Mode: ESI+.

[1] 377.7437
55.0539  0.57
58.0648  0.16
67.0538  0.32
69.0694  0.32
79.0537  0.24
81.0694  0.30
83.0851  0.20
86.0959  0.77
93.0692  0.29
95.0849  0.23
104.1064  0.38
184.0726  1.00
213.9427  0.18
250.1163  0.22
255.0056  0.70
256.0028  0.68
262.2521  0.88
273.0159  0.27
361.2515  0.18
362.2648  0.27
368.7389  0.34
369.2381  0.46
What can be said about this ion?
Fragments with one fitting formula: 104.1064 C5H14NO+, 95.0849 C7H11+, 93.0692 C7H9+, 86.0959 C5H12N+, 83.0851 C6H11+, 81.0694 C6H9+, 79.0537 C6H7+, 69.0694 C5H9+, 67.0538 C5H7+, 58.0648 C3H8N+, 55.0539 C4H7+. Commonly read as 104.1064 (choline), though other structures fit. No formula scored well. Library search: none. Elutes at 965 s.

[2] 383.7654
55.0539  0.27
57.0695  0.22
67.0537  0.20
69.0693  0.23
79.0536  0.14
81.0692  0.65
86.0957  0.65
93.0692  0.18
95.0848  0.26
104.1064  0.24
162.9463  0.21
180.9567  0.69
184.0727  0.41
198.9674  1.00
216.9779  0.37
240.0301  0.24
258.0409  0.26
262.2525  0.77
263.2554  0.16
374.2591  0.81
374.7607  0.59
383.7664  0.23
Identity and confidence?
Fragments with one fitting formula: 104.1064 C5H14NO+, 95.0848 C7H11+, 93.0692 C7H9+, 86.0957 C5H12N+, 81.0692 C6H9+, 79.0536 C6H7+, 69.0693 C5H9+, 67.0537 C5H7+, 57.0695 C4H9+, 55.0539 C4H7+. Commonly read as 104.1064 (choline), though other structures fit. No formula scored well. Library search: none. Elutes at 984 s.

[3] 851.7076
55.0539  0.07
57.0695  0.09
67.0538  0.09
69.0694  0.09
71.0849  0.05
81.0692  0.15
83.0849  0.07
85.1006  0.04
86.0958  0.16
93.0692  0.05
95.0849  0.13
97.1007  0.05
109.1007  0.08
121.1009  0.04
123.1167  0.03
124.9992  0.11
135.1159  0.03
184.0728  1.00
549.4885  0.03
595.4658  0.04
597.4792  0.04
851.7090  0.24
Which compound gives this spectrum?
Fragments with one fitting formula: 109.1007 C8H13+, 97.1007 C7H13+, 95.0849 C7H11+, 93.0692 C7H9+, 86.0958 C5H12N+, 83.0849 C6H11+, 81.0692 C6H9+, 71.0849 C5H11+, 69.0694 C5H9+, 67.0538 C5H7+, 57.0695 C4H9+, 55.0539 C4H7+. No formula scored well. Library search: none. Elutes at 961 s.

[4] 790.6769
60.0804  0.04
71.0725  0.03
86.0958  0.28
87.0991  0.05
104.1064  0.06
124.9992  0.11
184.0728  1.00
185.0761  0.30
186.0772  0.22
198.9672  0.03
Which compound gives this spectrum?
Fragments with one fitting formula: 104.1064 C5H14NO+, 86.0958 C5H12N+. No formula scored well. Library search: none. Elutes at 987 s.

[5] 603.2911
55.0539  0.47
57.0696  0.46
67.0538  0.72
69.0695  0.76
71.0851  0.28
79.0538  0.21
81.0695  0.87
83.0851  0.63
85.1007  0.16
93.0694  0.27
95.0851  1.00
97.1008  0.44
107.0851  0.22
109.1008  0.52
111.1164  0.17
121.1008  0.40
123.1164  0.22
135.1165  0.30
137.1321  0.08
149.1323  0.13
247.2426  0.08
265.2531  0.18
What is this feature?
Candidate ion formulas, none certain: C29H48O11P+ 0.64; C34H44NaO8+ 0.27. Top candidate: [M+H]+ of C29H47O11P. Assuming C29H48O11P+: peaks explained: 149.1323 C11H17+, 137.1321 C10H17+, 135.1165 C10H15+, 123.1164 C9H15+, 121.1008 C9H13+, 111.1164 C8H15+, 109.1008 C8H13+, 107.0851 C8H11+, 97.1008 C7H13+, 95.0851 C7H11+, 93.0694 C7H9+, 85.1007 C6H13+, 83.0851 C6H11+, 81.0695 C6H9+, 79.0538 C6H7+, 71.0851 C5H11+, 69.0695 C5H9+, 67.0538 C5H7+, 57.0696 C4H9+, 55.0539 C4H7+. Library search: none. Elutes at 960 s.

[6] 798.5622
57.0695  0.04 "C4H9+"
60.0804  0.04 "C3H10N+"
67.0537  0.04
69.0694  0.04
71.0724  0.04
81.0694  0.05 "C6H9+"
83.0849  0.04
86.0958  0.27 "C5H12N+"
95.0849  0.05 "C7H11+"
104.1065  0.04 "C5H14NO+"
124.9990  0.09 "C2H6O4P+"
146.9810  0.15
184.0728  1.00 "C5H15NO4P+"
185.0759  0.17
186.0775  0.05
617.4539  0.06 "C41H61O4+"
Annotation?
Probably PC 36:4;O, C44H80NO9P, as [M+H]+. This scan alone may not settle the call. Estimated probability 0.89. Elutes at 963 s.

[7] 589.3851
55.0538  0.10 "C4H7+"
57.0695  0.31 "C4H9+"
67.0537  0.22 "C5H7+"
69.0694  0.27 "C5H9+"
71.0850  0.38 "C5H11+"
81.0693  0.33 "C6H9+"
83.0848  0.17 "C6H11+"
85.1005  0.23 "C6H13+"
89.0591  0.10
93.0692  0.18 "C7H9+"
95.0849  0.31 "C7H11+"
97.1005  0.14 "C7H13+"
109.1004  0.18 "C8H13+"
121.0640  0.96 "C8H9O+"
121.1004  0.12 "C9H13+"
124.9991  0.48 "C2H6O4P+"
135.1159  0.09 "C10H15+"
147.0799  0.11 "C10H11O+"
165.0904  0.65 "C10H13O2+"
169.0252  0.22 "C4H10O5P+"
291.2320  0.15
351.1194  1.00 "C14H24O8P+"
Which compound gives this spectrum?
Likely formula C31H57O8P ([M+H]+, ion C31H58O8P+). Estimated probability 0.78. Elutes at 975 s.

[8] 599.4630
55.0540  0.27 "C4H7+"
57.0696  0.17 "C4H9+"
67.0539  0.81 "C5H7+"
69.0695  0.40 "C5H9+"
79.0539  0.23 "C6H7+"
81.0695  1.00 "C6H9+"
83.0851  0.26 "C6H11+"
91.0539  0.18 "C7H7+"
93.0695  0.36 "C7H9+"
95.0852  0.90 "C7H11+"
97.1008  0.16 "C7H13+"
105.0695  0.14 "C8H9+"
107.0852  0.25 "C8H11+"
109.1009  0.43 "C8H13+"
119.0851  0.16 "C9H11+"
121.1009  0.25 "C9H13+"
123.1165  0.27 "C9H15+"
133.1010  0.17 "C10H13+"
135.1165  0.19 "C10H15+"
263.2378  0.14
319.2256  0.33 "C20H31O3+"
321.2414  0.60 "C20H33O3+"
Identity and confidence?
Best ion formula, uncertain: C36H64NaO5+. Elutes at 957 s.

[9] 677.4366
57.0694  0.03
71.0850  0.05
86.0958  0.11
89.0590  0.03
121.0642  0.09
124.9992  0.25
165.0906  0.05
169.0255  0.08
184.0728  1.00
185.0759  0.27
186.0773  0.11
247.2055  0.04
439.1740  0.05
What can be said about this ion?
Fragments with one fitting formula: 121.0642 C8H9O+, 86.0958 C5H12N+, 71.0850 C5H11+. No formula scored well. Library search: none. Elutes at 957 s.

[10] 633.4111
57.0694  0.19 "C4H9+"
71.0850  0.33 "C5H11+"
85.1005  0.15 "C6H13+"
89.0590  0.12
93.0693  0.10 "C7H9+"
95.0847  0.08 "C7H11+"
121.0640  0.74 "C8H9O+"
124.9991  0.68 "C2H6O4P+"
138.0542  0.36
147.0800  0.08 "C10H11O+"
165.0903  0.29 "C10H13O2+"
168.0649  0.07
169.0252  0.29 "C4H10O5P+"
209.1165  0.14 "C12H17O3+"
247.2050  0.21 "C17H27O+"
252.2677  0.12
264.2678  1.00
265.2711  0.44
282.2782  0.13
291.2307  0.10 "C19H31O2+"
395.1460  0.46
521.2880  0.10
What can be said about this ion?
Likely formula C33H61O9P ([M+H]+, ion C33H62O9P+). Estimated probability 0.80. Elutes at 959 s.

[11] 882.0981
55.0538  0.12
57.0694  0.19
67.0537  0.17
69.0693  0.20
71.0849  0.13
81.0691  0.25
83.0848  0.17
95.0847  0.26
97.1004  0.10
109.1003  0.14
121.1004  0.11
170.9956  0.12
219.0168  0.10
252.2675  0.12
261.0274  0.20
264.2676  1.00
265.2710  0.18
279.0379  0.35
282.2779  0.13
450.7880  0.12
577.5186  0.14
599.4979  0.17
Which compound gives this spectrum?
Fragments with one fitting formula: 121.1004 C9H13+, 109.1003 C8H13+, 97.1004 C7H13+, 95.0847 C7H11+, 83.0848 C6H11+, 81.0691 C6H9+, 71.0849 C5H11+, 69.0693 C5H9+, 67.0537 C5H7+, 57.0694 C4H9+, 55.0538 C4H7+. No formula scored well. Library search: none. Elutes at 974 s.

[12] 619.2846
55.0539  0.08 "C4H7+"
67.0538  0.17 "C5H7+"
69.0694  0.15 "C5H9+"
81.0693  0.22 "C6H9+"
83.0850  0.08 "C6H11+"
93.0693  0.07 "C7H9+"
95.0849  0.20 "C7H11+"
107.0848  0.07 "C8H11+"
109.1004  0.10 "C8H13+"
120.9654  0.08
176.9915  0.26 "C3H7NaO5P+"
195.0021  0.07 "C3H9NaO6P+"
203.0518  0.20 "C6H12NaO6+"
265.0074  0.49 "C6H11NaO8P+"
283.0179  1.00 "C6H13NaO9P+"
301.0158  0.07
337.2726  0.50 "C21H37O3+"
357.0499  0.11
377.2653  0.12 "C23H37O4+"
439.2204  0.67 "C21H37NaO6P+"
457.2291  0.16 "C21H39NaO7P+"
619.2815  0.52 "C27H49NaO12P+ precursor"
What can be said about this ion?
Likely formula C27H49O12P ([M+Na]+, ion C27H49NaO12P+). Likely class: Glycerophospholipids. Estimated probability 0.98. Elutes at 957 s.

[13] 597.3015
55.0538  0.12 "C4H7+"
67.0537  0.38 "C5H7+"
69.0693  0.24 "C5H9+"
79.0536  0.17 "C6H7+"
81.0692  0.59 "C6H9+"
83.0849  0.16 "C6H11+"
91.0534  0.12 "C7H7+"
93.0691  0.30 "C7H9+"
95.0848  0.51 "C7H11+"
97.1004  0.10 "C7H13+"
98.9834  0.21 "H4O4P+"
107.0847  0.17 "C8H11+"
109.1004  0.24 "C8H13+"
119.0848  0.14 "C9H11+"
121.1004  0.22 "C9H13+"
123.1161  0.14 "C9H15+"
133.1005  0.12 "C10H13+"
135.1158  0.14 "C10H15+"
155.0094  0.29 "C3H8O5P+"
263.2355  0.15 "C18H31O+"
335.1876  0.13
337.2728  1.00
Which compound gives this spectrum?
Composition C27H50O12P+; not identified further. Estimated probability 0.99. Elutes at 960 s.

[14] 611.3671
184.0726  0.05
329.2447  0.12 "C22H33O2+"
357.2386  0.04
419.2759  1.00 "C25H39O5+"
481.2320  0.04
499.2419  0.71
611.3663  0.54 "C31H57NaO8P+ precursor"
Identity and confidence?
Likely formula C31H57O8P ([M+Na]+, ion C31H57NaO8P+). This ion alone may not settle the call. Estimated probability 0.76. Elutes at 961 s.

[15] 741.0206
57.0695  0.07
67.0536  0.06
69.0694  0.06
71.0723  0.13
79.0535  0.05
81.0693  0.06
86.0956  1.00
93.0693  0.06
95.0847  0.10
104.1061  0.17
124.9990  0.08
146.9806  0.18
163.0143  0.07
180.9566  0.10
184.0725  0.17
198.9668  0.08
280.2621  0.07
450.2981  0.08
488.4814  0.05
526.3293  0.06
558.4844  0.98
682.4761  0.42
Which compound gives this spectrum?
Fragments with one fitting formula: 104.1061 C5H14NO+, 95.0847 C7H11+, 93.0693 C7H9+, 86.0956 C5H12N+, 81.0693 C6H9+, 79.0535 C6H7+, 69.0694 C5H9+, 67.0536 C5H7+, 57.0695 C4H9+. Commonly read as 104.1061 (choline), though other structures fit. No formula scored well. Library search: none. Elutes at 987 s.

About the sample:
Species: Homo sapiens
Instrument: Orbitrap Fusion Lumos
Sample: method: C18 HSS T3, positive mode; material: plasma (NIST SRM 1950); extract: cold ethanol protein precipitation
Data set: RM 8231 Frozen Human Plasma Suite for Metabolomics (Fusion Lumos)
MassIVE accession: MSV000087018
